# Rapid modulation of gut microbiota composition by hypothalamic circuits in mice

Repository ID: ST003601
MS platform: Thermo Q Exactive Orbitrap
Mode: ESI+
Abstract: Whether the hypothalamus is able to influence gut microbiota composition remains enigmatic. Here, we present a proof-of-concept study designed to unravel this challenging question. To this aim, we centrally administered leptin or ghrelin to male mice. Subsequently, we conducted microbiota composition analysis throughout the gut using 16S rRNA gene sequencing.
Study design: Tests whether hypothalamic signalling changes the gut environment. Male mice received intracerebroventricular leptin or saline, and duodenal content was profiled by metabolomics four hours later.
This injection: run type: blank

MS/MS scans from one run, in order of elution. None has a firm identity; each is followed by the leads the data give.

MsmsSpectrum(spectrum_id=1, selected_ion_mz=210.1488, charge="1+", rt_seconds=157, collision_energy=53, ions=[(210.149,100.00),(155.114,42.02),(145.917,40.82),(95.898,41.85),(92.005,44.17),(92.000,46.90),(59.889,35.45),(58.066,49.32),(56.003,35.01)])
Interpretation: Tentative composition C12H20NO2+. Some main peaks are unassigned, so the spectrum may be mixed.

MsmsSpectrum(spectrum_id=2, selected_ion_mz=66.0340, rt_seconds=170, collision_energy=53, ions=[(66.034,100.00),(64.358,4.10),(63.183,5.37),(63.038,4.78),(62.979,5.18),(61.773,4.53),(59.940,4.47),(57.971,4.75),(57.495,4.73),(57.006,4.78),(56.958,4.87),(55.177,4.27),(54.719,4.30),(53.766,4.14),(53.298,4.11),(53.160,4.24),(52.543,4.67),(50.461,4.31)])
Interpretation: Tentative composition C4H4N+. Another ion of the same compound would help confirm this.

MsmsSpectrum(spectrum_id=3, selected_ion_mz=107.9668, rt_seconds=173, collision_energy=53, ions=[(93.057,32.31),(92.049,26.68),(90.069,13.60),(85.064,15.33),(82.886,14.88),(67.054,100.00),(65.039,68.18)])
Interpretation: Not annotated. The spectrum may be mixed.

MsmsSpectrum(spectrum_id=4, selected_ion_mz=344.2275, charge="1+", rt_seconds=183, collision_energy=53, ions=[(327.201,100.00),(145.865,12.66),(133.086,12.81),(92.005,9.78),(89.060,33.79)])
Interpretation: Tentative composition C14H34NO8+.

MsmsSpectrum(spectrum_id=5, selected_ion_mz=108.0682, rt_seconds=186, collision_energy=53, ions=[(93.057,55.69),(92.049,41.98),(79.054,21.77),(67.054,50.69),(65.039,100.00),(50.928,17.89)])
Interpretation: No confident match or formula. The spectrum may be mixed.

MsmsSpectrum(spectrum_id=6, selected_ion_mz=162.1277, charge="1+", rt_seconds=187, collision_energy=53, ions=[(162.128,100.00,"precursor"),(146.097,39.09,"C10H12N+"),(121.089,8.59,"C8H11N+•"),(101.081,4.22),(92.003,6.71),(87.090,4.23)])
Interpretation: C11H16N+; most likely C11H15N as [M+H]+. No structure assigned. (p = 0.75).
Candidates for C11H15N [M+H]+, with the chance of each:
5,6,7,8-Tetrahydro-2,4-dimethylquinoline, Cc1cc(C)c2c(n1)CCCC2, p=0.09
1,7-dimethyl-6,7-dihydro-2H-quinoline, CC1C=C2C(=CC1)C=CCN2C, p=0.04
not listed, p=0.87

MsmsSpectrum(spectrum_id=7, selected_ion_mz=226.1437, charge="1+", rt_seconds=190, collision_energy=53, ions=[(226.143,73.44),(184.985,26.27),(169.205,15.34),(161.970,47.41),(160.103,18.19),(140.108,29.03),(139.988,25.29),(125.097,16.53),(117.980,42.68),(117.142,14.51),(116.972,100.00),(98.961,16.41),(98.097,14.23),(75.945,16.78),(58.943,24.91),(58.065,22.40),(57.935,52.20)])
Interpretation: Tentative composition C12H20NO3+. This scan alone may not settle the call. Some main peaks are unassigned, so the spectrum may be mixed.

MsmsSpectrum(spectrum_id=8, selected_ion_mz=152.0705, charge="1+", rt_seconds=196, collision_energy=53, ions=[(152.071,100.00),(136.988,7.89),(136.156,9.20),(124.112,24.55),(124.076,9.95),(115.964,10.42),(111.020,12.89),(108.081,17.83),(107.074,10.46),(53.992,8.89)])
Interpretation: Tentative composition C8H10NO2+.

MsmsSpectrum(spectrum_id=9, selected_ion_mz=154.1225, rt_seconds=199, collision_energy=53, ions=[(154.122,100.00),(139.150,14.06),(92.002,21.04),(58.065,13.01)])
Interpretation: Tentative composition C9H16NO+.

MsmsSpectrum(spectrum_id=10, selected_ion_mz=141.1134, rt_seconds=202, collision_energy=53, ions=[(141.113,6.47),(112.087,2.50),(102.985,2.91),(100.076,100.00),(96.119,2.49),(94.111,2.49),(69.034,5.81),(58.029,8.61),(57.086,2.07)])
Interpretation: Tentative composition C6H13N4+. This spectrum alone may not be enough to confirm it.

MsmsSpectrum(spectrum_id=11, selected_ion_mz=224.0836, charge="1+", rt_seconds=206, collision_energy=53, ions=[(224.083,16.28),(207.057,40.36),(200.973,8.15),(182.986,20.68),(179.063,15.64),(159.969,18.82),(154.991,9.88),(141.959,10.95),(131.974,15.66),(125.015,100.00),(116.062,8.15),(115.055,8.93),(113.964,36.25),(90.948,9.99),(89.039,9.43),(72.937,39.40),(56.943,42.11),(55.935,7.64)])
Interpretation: The ion is C12H15ClNO+. Some main peaks are unassigned, so the spectrum may be mixed.

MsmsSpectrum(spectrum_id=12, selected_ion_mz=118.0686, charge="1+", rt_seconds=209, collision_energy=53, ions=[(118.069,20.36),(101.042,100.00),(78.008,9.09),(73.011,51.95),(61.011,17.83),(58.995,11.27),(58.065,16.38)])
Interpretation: Precursor loses NH3 to 101.042, C2H7N to 73.011, C3H9N to 58.995. Ranked ion formulas (unconfirmed): C5H12NS+ 0.90. The first would be C5H11NS as [M+H]+. If C5H12NS+: peaks explained: 101.042 C5H9S+, 73.011 C3H5S+, 61.011 C2H5S+, 58.995 C2H3S+, 58.065 C3H8N+.

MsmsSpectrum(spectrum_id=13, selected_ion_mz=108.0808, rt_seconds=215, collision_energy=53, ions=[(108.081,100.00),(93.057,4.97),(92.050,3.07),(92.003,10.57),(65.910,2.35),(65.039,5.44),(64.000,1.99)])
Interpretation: C7H10N+; most likely C7H9N as [M+H]+. No structure assigned. The spectrum may be mixed.

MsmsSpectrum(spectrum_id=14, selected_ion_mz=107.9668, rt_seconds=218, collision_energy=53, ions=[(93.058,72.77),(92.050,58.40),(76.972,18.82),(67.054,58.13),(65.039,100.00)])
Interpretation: Unknown. The spectrum may be mixed.

MsmsSpectrum(spectrum_id=15, selected_ion_mz=238.0992, charge="1+", rt_seconds=218, collision_energy=53, ions=[(238.100,41.72,"precursor"),(220.089,12.20,"C13H15ClN+"),(207.057,12.02,"C12H12ClO+"),(200.154,6.70),(155.976,6.85),(151.032,6.47,"C9H8Cl+"),(136.833,6.30),(128.062,7.41),(125.015,100.00,"C7H6Cl+ chlorobenzyl"),(116.062,11.55,"C9H8+•"),(89.039,9.43,"C7H5+"),(81.883,6.71)])
Interpretation: Likely Ketamine, CNC1(c2ccccc2Cl)CCCCC1=O (C13H16ClNO, [M+H]+). Likely class: Benzene and substituted derivatives. (p = 0.86).
Candidates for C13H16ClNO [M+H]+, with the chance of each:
Ketamine, CNC1(c2ccccc2Cl)CCCCC1=O, p=0.86
2-(4-chlorophenyl)-2-(methylamino)cyclohexan-1-one, CNC1(c2ccc(Cl)cc2)CCCCC1=O, p=0.04
not listed, p=0.10

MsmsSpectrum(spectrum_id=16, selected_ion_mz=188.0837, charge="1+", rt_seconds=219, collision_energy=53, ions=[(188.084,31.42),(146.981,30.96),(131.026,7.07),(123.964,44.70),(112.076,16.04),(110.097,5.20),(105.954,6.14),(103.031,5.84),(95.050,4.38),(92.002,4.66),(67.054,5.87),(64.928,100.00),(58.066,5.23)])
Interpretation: Unassigned.

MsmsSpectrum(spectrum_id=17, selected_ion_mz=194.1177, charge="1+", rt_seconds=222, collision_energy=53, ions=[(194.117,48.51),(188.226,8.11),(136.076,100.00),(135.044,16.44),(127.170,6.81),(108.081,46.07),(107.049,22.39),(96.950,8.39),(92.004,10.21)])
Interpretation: Precursor loses C3H9N to 135.044.

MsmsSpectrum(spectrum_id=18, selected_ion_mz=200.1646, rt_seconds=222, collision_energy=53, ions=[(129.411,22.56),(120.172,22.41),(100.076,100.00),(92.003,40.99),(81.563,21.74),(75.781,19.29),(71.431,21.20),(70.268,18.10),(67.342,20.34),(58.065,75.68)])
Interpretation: The ion is C11H22NO2+. Some main peaks are unassigned, so the spectrum may be mixed.

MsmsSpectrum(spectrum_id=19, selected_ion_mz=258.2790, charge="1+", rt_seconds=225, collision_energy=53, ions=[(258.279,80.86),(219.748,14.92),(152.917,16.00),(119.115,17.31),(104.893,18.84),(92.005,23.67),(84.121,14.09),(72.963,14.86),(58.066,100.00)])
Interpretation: Tentative composition C16H36NO+.

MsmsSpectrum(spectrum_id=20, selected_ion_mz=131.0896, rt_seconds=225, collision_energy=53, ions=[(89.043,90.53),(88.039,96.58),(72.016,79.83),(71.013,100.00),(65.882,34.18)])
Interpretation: The ion is C6H12NO2+. The selected precursor is its M+1 isotope peak. The spectrum may be mixed.

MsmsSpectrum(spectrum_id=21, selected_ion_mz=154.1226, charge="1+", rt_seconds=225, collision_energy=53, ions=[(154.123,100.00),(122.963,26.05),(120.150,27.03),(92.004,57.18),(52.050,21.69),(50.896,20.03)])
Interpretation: The ion is C9H16NO+. This scan alone may not settle the call. Some main peaks are unassigned, so the spectrum may be mixed.

MsmsSpectrum(spectrum_id=22, selected_ion_mz=165.1274, charge="1+", rt_seconds=229, collision_energy=53, ions=[(165.128,100.00,"precursor"),(161.029,28.32),(123.081,89.01,"C8H11O+"),(113.035,32.52),(108.023,31.57),(107.086,43.43,"C8H11+"),(95.085,77.25,"C7H11+"),(95.049,32.74,"C6H7O+"),(92.003,46.44),(79.054,32.96,"C6H7+"),(69.034,87.01,"C4H5O+"),(67.054,44.68,"C5H7+"),(54.945,27.59)])
Interpretation: Tentative composition C11H17O+. (p = 0.86).
Candidates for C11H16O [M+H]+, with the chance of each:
2-but-3-enyl-3-methylcyclohex-2-en-1-one, C=CCCC1=C(C)CCCC1=O, p=0.11
3-ethenyl-2,4,4-trimethylcyclohex-2-en-1-one, C=CC1=C(C)C(=O)CCC1(C)C, p=0.06
1-(4-methylcyclohexen-1-yl)but-2-en-1-one, CC=CC(=O)C1=CCC(C)CC1, p=0.03
not listed, p=0.80

MsmsSpectrum(spectrum_id=23, selected_ion_mz=182.1540, rt_seconds=235, collision_energy=53, ions=[(182.155,30.77,"precursor"),(141.113,15.76),(100.112,29.83,"C6H14N+"),(96.933,7.12),(92.005,21.68),(84.081,15.13,"C5H10N+"),(83.086,41.80,"C6H11+"),(83.049,100.00,"C5H7O+"),(79.054,7.66,"C6H7+"),(69.974,6.45),(64.893,6.51),(55.055,84.15,"C4H7+")])
Interpretation: C11H20NO+; most likely C11H19NO as [M+H]+. No structure assigned. (p = 0.72) The spectrum may be mixed.

MsmsSpectrum(spectrum_id=24, selected_ion_mz=178.1590, charge="1+", rt_seconds=235, collision_energy=53, ions=[(178.159,100.00,"precursor"),(122.097,48.73,"C8H12N+"),(119.049,12.74),(116.018,13.37),(102.865,12.81),(95.049,14.53),(92.002,13.28),(91.054,21.91,"C7H7+")])
Interpretation: Tentative composition C12H20N+. (p = 0.84)

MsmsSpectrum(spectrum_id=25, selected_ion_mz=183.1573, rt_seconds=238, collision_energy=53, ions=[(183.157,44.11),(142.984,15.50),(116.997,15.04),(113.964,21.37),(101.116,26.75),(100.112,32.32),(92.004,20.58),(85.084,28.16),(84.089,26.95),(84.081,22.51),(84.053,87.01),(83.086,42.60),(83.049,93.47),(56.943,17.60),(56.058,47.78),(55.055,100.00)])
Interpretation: The ion is C11H20NO+. The selected precursor is its M+1 isotope peak. The spectrum may be mixed.
